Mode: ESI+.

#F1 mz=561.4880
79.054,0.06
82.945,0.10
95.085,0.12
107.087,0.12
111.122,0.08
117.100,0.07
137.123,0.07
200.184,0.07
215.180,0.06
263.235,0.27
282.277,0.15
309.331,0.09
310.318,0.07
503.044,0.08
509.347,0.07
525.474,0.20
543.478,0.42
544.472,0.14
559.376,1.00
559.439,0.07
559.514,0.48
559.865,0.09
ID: Tentative composition C36H65O4+. It comes off at 818 s.

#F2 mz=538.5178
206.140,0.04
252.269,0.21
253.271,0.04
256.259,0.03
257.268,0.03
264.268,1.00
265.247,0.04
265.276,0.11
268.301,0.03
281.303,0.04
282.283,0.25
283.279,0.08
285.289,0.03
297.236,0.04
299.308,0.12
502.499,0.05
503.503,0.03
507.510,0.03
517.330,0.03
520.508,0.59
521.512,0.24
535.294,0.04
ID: Tentatively the lipid Cer 34:1;O2 (C34H67NO3, [M+H]+). A better scan would help confirm this. Confidence 0.59. It comes off at 820 s.
Peaks:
252.269 C17H34N+
264.268 C18H34N+
502.499 C34H64NO+ loss of 2 H2O
520.508 C34H66NO2+ loss of H2O

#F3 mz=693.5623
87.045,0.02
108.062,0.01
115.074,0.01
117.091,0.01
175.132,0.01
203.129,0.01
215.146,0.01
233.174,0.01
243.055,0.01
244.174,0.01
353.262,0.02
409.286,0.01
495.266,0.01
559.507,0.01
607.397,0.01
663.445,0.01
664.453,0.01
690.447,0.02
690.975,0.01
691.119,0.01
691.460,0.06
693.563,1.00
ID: Fragments with one fitting formula: 117.091 C6H13O2+, 87.045 C4H7O2+. It comes off at 861 s.

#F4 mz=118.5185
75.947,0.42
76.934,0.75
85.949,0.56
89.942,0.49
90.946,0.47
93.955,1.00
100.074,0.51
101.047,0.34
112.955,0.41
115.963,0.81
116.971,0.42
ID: Likely inorganic or metal-containing ion. Confidence 0.65. It comes off at 900 s.

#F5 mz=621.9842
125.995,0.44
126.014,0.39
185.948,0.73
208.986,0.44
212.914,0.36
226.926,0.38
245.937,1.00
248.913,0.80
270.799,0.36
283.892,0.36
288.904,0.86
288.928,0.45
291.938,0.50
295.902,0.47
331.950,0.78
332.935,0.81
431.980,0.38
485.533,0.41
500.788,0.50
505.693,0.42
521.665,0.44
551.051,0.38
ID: Likely inorganic or metal-containing ion. Confidence 0.65. It comes off at 900 s.

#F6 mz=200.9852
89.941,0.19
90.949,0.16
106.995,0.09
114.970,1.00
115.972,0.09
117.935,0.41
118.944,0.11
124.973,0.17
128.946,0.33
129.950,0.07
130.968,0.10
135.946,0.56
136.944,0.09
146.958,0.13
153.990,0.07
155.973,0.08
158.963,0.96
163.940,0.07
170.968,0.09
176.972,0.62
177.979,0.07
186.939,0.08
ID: Likely inorganic or metal-containing ion. Confidence 0.65. It comes off at 901 s.

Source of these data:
Organism: Mus musculus
Acquired on: maXis
Preparation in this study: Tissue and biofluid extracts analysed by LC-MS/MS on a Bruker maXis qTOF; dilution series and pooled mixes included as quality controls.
Treatment: poly I:C, no Streptococcus
Material: cecum
Data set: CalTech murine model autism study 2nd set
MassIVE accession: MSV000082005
